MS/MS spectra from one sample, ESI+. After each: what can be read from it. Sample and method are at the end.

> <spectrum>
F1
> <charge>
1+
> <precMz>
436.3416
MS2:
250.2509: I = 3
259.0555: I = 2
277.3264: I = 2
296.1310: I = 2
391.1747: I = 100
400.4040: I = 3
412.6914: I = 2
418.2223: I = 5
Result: Tentative composition C26H46NO4+. A better scan would help confirm this. Much of the strong signal is not assigned to this ion. Observed at 935 s. CE 35.

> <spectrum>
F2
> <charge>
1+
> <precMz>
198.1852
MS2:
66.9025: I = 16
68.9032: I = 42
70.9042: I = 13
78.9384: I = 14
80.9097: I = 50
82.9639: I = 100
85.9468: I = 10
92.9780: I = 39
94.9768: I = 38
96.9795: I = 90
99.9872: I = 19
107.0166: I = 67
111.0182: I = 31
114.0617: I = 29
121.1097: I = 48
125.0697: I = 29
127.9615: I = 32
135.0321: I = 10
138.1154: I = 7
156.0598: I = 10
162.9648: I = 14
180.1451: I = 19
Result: Tentative composition C12H24NO+. Much of the strong signal is not assigned to this ion. Observed at 936 s. CE 35.

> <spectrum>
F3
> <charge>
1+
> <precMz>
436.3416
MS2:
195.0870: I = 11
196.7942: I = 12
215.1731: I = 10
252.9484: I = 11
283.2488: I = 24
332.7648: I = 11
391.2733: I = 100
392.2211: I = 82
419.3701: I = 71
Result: Tentative composition C26H46NO4+. Much of the strong signal is not assigned to this ion. Observed at 936 s. CE 35.

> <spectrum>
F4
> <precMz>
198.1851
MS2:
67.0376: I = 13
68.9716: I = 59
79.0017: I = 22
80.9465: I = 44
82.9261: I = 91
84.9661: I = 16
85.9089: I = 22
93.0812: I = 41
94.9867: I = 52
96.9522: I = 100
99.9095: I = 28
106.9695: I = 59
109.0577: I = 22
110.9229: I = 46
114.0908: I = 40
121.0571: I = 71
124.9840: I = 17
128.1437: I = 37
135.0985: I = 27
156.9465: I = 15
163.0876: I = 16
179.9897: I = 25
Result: Tentative composition C12H24NO+. Much of the strong signal is not assigned to this ion. Observed at 939 s. CE 35.

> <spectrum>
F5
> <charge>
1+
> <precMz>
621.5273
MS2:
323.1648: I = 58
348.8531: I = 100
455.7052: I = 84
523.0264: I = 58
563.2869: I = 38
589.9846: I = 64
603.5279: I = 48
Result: Likely inorganic or metal-containing ion. Observed at 942 s. CE 35.

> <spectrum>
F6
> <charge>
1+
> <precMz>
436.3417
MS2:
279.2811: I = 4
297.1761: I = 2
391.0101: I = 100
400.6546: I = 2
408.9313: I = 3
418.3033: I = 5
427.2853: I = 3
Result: Tentative composition C26H46NO4+. Much of the strong signal is not assigned to this ion. Observed at 958 s. CE 35.

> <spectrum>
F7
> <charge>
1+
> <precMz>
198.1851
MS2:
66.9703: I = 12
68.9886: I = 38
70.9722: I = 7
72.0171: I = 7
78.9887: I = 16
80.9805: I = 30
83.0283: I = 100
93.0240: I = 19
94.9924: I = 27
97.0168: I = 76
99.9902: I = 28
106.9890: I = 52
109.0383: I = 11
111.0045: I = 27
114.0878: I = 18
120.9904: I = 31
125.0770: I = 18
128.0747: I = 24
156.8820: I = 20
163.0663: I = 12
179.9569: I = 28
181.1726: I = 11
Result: Tentative composition C12H24NO+. Much of the strong signal is not assigned to this ion. Observed at 962 s. CE 35.

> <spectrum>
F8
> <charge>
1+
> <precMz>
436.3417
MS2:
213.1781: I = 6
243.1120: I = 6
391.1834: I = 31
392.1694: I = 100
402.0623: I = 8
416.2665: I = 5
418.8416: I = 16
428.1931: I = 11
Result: Tentative composition C26H46NO4+. Much of the strong signal is not assigned to this ion. Observed at 962 s. CE 35.

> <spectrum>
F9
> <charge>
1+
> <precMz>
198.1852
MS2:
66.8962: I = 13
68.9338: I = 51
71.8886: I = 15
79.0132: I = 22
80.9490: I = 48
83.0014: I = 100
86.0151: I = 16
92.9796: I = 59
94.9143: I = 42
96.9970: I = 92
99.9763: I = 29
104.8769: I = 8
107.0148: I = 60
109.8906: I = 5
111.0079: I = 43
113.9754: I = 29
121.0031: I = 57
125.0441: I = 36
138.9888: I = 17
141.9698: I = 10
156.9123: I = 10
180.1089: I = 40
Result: Tentative composition C12H24NO+. Much of the strong signal is not assigned to this ion. Observed at 965 s. CE 35.

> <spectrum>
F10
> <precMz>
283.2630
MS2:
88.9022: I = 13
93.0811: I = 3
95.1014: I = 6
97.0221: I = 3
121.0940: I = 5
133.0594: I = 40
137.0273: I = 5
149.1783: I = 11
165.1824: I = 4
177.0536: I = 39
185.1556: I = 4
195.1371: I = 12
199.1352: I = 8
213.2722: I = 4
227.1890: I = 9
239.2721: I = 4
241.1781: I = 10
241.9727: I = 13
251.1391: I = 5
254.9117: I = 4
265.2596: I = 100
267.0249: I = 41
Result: Tentative composition C18H35O2+. Much of the strong signal is not assigned to this ion. Observed at 972 s. CE 35.

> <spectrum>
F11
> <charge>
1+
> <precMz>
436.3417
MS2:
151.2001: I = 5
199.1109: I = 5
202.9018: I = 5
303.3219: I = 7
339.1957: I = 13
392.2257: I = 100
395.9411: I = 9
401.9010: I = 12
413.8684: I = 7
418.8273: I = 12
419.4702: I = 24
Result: Tentative composition C26H46NO4+. Much of the strong signal is not assigned to this ion. Observed at 982 s. CE 35.

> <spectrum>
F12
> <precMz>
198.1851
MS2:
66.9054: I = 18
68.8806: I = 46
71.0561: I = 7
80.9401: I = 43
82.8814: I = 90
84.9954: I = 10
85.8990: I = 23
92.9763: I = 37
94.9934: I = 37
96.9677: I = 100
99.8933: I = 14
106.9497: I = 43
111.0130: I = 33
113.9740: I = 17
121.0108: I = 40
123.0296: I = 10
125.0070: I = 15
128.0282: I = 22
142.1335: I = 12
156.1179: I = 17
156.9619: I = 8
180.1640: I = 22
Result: Tentative composition C12H24NO+. Much of the strong signal is not assigned to this ion. Observed at 991 s. CE 35.

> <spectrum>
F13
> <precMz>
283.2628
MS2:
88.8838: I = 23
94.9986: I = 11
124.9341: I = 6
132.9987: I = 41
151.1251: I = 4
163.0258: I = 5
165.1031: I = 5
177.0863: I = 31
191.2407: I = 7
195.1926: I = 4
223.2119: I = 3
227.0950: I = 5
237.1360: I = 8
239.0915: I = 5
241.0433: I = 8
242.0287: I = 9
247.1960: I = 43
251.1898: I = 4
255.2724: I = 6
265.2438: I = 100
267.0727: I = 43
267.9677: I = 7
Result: Tentative composition C18H35O2+. Much of the strong signal is not assigned to this ion. Observed at 991 s. CE 35.

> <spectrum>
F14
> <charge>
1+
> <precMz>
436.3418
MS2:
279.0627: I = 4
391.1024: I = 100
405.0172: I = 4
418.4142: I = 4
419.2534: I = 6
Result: Tentative composition C26H46NO4+. Much of the strong signal is not assigned to this ion. Observed at 993 s. CE 35.

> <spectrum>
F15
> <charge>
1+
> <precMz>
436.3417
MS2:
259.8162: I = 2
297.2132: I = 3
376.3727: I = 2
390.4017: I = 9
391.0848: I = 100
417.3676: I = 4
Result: Tentative composition C26H46NO4+. Much of the strong signal is not assigned to this ion. Observed at 1019 s. CE 35.

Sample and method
Acquired on: LTQ-FT (Thermo Fisher Scientific)
Run details: a blank or control run
Dataset: LC-MS analysis of parsley
